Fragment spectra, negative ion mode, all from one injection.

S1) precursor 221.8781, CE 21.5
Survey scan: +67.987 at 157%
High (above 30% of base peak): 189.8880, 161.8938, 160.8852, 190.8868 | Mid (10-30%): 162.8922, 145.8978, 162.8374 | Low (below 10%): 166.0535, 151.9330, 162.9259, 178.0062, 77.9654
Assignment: Reads as inorganic or metal-containing ion. Eluted at 33.3 min.

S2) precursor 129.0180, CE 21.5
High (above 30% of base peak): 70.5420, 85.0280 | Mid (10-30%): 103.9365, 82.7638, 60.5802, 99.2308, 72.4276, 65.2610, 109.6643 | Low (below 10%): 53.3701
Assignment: Reads as inorganic or metal-containing ion. This scan alone may not settle the call. The spectrum may be mixed. Eluted at 33.3 min.

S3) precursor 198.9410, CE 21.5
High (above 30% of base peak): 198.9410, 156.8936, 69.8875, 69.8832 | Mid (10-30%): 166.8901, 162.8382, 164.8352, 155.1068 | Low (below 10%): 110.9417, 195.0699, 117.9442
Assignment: Reads as inorganic or metal-containing ion. The spectrum may be mixed. Eluted at 33.3 min.

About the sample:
Source: Solanum lycopersicum
Instrument: Thermo Q Exactive Plus Orbitrap
Treatment: control (no waterlogging)
Material: roots
Extract: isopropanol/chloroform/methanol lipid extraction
Strain: Moneymaker
Method: C30 reversed phase, negative mode
Study: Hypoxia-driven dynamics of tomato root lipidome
